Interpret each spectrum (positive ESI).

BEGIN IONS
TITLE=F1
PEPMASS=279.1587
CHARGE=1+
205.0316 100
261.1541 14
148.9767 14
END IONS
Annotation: Composition C16H23O4+; not identified further. This scan alone may not settle the call. Much of the strong signal is not assigned to this ion. Retention 1266 s.

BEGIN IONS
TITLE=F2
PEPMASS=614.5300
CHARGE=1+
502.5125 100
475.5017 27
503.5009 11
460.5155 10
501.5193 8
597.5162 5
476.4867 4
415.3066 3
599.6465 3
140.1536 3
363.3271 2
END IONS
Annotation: Likely inorganic or metal-containing ion. This scan alone may not settle the call. Confidence 0.69. Retention 1268 s.

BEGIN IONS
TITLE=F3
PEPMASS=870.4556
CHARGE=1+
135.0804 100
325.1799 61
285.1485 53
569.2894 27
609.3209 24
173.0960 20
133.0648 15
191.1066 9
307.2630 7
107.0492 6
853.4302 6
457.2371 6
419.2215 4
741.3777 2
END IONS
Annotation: Likely formula C54H60O9 ([M+NH4]+, ion C54H64NO9+). Class: Benzene and substituted derivatives. Confidence 0.82. Retention 1272 s.
Structure candidates for C54H60O9 [M+NH4]+, most likely first: CC1(C)c2ccc(cc2)OCC(O)COc2ccc(cc2)C(C)(C)c2ccc(cc2)OCC(O)COc2ccc(cc2)C(C)(C)c2ccc(cc2)OCC(O)COc2ccc1cc2 0.16; CC(C)(c1ccc(O)cc1)c1ccc(OCC(O)COc2ccc(C(C)(C)c3ccc(OCC(O)COc4ccc(C(C)(C)c5ccc(OCC6CO6)cc5)cc4)cc3)cc2)cc1 (in silico) 0.06; C=C(C)c1ccccc1OCC(O)COc1ccc(C(C)(C)c2ccc(OCC(O)COc3ccc(C(C)(C)c4ccc(OCC(O)COc5ccccc5)cc4)cc3)cc2)cc1 (in silico) 0.03; other 0.75
Assigned peaks: 107.0492: C7H7O+; 133.0648: C9H9O+; 135.0804: C9H11O+; 173.0960: C12H13O+; 191.1066: C12H15O2+; 285.1485: C18H21O3+; 307.2630: C20H35O2+; 325.1799: C21H25O3+; 419.2215: C27H31O4+; 457.2371: C30H33O4+; 569.2894: C36H41O6+; 609.3209: C39H45O6+; 853.4302: C54H61O9+ (NH3 lost)

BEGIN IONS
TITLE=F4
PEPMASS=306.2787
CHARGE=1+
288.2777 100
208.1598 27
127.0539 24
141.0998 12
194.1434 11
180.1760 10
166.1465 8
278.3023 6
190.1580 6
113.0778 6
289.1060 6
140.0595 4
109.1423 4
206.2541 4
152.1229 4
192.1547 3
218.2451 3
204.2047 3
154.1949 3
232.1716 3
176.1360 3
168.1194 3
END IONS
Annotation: Ion formula probably C20H36NO+. This scan alone may not settle the call. Much of the strong signal is not assigned to this ion. Retention 1279 s.

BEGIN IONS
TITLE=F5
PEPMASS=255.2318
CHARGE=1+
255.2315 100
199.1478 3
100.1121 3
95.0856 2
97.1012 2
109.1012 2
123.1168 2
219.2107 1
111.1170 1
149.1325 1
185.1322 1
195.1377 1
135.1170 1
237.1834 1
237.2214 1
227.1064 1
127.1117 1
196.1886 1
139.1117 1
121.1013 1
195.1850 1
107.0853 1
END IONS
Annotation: Ion formula probably C16H31O2+. Confidence 0.78. Retention 1283 s.
Assigned peaks: 95.0856: C7H11+; 97.1012: C7H13+; 107.0853: C8H11+; 109.1012: C8H13+; 111.1170: C8H15+; 121.1013: C9H13+; 123.1168: C9H15+; 127.1117: C8H15O+; 135.1170: C10H15+; 139.1117: C9H15O+; 219.2107: C16H27+ (2 H2O lost); 237.2214: C16H29O+ (H2O lost); 255.2315: C16H31O2+ (precursor)

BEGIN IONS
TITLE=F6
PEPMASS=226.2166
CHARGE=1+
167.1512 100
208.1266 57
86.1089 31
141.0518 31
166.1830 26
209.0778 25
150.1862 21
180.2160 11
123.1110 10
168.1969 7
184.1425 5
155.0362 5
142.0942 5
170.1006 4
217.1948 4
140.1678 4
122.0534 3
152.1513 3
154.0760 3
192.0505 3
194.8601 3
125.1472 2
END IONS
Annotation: Ion formula probably C14H28NO+. This scan alone may not settle the call. Much of the strong signal is not assigned to this ion. Retention 1289 s.

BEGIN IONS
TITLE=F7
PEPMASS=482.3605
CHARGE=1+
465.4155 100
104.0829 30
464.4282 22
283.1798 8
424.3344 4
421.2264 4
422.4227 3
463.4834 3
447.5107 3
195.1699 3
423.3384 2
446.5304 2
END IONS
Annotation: Composition C24H53NO6P+; not identified further. This scan alone may not settle the call. Much of the strong signal is not assigned to this ion. Retention 1294 s.

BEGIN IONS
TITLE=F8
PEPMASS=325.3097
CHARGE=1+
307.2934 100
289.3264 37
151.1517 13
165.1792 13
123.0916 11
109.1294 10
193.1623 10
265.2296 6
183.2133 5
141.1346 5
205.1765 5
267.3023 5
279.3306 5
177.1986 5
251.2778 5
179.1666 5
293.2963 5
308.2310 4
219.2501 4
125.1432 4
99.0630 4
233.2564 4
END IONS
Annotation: Composition C21H41O2+; not identified further. This scan alone may not settle the call. Much of the strong signal is not assigned to this ion. Retention 1318 s.

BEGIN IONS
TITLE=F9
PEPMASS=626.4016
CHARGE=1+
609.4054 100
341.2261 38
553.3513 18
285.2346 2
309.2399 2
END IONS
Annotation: Composition C37H56NO7+; not identified further. This scan alone may not settle the call. Confidence 0.93. Retention 1324 s.
Assigned peaks: 341.2261: C26H29+; 553.3513: C34H49O6+ (C3H7NO lost)

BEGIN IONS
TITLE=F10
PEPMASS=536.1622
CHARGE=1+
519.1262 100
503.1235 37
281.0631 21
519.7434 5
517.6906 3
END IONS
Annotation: Likely siloxane background ion. This scan alone may not settle the call. Confidence 0.93. Retention 1325 s.

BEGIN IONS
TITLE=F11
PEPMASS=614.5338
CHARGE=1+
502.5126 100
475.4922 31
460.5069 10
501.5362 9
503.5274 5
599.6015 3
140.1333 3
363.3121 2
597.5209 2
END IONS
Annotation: Likely inorganic or metal-containing ion. Confidence 0.80. Retention 1332 s.

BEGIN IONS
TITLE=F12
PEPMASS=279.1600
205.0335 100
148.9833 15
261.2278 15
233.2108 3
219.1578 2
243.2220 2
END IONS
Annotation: Composition C16H23O4+; not identified further. This scan alone may not settle the call. Much of the strong signal is not assigned to this ion. Retention 1334 s.

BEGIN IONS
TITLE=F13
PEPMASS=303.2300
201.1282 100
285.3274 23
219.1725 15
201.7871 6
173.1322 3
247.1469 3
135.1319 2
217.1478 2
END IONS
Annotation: Ion formula probably C20H31O2+. This scan alone may not settle the call. Confidence 0.77. Retention 1338 s.
Assigned peaks: 201.1282: C14H17O+

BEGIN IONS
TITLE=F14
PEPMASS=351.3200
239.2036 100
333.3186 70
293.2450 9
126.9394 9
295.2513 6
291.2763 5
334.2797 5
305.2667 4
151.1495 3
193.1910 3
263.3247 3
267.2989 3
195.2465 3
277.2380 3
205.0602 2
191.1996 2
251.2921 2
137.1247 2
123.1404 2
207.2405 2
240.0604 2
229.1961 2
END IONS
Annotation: Ion formula probably C19H39N6+. This scan alone may not settle the call. Much of the strong signal is not assigned to this ion. Retention 1354 s.

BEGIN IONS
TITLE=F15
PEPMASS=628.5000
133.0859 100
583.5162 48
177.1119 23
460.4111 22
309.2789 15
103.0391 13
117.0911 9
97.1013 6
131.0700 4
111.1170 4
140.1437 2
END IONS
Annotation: Likely formula C32H66O10 ([M+NH4]+, ion C32H70NO10+). Confidence 0.97. Retention 1357 s.
Structure candidates for C32H66O10 [M+NH4]+, most likely first: CCCCCCCCCCCCCCOCCOCCOCCOCCOCCOCCOCCOCCOCCO 0.30; other 0.70
Assigned peaks: 97.1013: C7H13+; 103.0391: C4H7O3+; 117.0911: C6H13O2+; 133.0859: C6H13O3+; 177.1119: C8H17O4+; 309.2789: C20H37O2+

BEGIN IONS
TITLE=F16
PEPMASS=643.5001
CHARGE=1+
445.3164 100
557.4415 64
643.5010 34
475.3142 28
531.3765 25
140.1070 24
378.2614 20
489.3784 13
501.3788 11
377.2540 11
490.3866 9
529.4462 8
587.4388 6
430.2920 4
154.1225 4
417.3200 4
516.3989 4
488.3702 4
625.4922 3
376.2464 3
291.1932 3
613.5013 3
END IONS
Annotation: Tentative formulas, best first: C39H67N2O5+ (score 0.09, explains 97%). Retention 1372 s.

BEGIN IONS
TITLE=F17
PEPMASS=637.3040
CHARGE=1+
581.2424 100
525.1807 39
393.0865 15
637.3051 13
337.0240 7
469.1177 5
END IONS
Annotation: Ion formula probably C33H51O8P2+. This ion alone may not settle the call. Confidence 0.63. Retention 1377 s.
Assigned peaks: 393.0865: C15H23O8P2+; 469.1177: C21H27O8P2+; 525.1807: C25H35O8P2+; 581.2424: C29H43O8P2+ (C4H8 lost); 637.3051: C33H51O8P2+ (precursor)

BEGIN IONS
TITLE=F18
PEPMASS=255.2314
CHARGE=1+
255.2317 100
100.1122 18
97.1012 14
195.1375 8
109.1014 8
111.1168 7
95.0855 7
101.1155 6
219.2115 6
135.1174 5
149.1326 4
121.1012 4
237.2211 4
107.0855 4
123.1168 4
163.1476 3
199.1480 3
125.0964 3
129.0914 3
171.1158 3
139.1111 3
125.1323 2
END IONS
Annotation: Composition C16H31O2+; not identified further. Confidence 1.00. Retention 1381 s.
Assigned peaks: 95.0855: C7H11+; 97.1012: C7H13+; 107.0855: C8H11+; 109.1014: C8H13+; 111.1168: C8H15+; 121.1012: C9H13+; 123.1168: C9H15+; 125.0964: C8H13O+; 125.1323: C9H17+; 129.0914: C7H13O2+; 135.1174: C10H15+; 139.1111: C9H15O+; 219.2115: C16H27+ (2 H2O lost); 237.2211: C16H29O+ (H2O lost); 255.2317: C16H31O2+ (precursor)

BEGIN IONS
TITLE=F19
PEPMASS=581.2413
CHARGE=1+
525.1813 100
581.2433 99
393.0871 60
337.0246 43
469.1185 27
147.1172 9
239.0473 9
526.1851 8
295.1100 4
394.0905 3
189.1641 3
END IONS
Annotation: Precursor loses C4H8 to 525.1813. Small ions: 147.1172 C11H15+. Retention 1384 s.

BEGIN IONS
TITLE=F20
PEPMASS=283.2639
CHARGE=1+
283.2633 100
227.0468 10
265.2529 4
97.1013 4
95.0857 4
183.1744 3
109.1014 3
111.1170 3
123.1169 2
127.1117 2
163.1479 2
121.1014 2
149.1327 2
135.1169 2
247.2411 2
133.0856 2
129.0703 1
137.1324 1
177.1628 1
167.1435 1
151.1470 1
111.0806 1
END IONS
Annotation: Likely formula C18H34O2 ([M+H]+, ion C18H35O2+). Confidence 0.74. Retention 1410 s.
Assigned peaks: 95.0857: C7H11+; 97.1013: C7H13+; 109.1014: C8H13+; 111.0806: C7H11O+; 111.1170: C8H15+; 121.1014: C9H13+; 123.1169: C9H15+; 127.1117: C8H15O+; 135.1169: C10H15+; 137.1324: C10H17+; 149.1327: C11H17+; 151.1470: C11H19+; 167.1435: C11H19O+; 183.1744: C12H23O+; 247.2411: C18H31+ (2 H2O lost); 265.2529: C18H33O+ (H2O lost); 283.2633: C18H35O2+ (precursor)

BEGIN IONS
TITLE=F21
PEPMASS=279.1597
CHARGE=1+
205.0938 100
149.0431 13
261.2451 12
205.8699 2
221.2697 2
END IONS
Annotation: Composition C16H23O4+; not identified further. This scan alone may not settle the call. Much of the strong signal is not assigned to this ion. Retention 1415 s.

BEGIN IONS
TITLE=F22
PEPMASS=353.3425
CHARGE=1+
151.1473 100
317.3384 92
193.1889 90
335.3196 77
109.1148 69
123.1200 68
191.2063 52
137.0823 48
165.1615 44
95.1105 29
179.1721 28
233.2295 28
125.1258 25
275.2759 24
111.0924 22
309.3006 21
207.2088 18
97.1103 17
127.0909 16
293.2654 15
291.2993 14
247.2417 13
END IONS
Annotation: Composition C23H45O2+; not identified further. This scan alone may not settle the call. Much of the strong signal is not assigned to this ion. Retention 1427 s.

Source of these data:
Sample origin: Homo sapiens
Mass spectrometer: LTQ Orbitrap Velos
Material: primary lung fibroblasts
Treatment: icMERS-CoV infection
Method: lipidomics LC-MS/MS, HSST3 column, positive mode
Time: 12 h
Title: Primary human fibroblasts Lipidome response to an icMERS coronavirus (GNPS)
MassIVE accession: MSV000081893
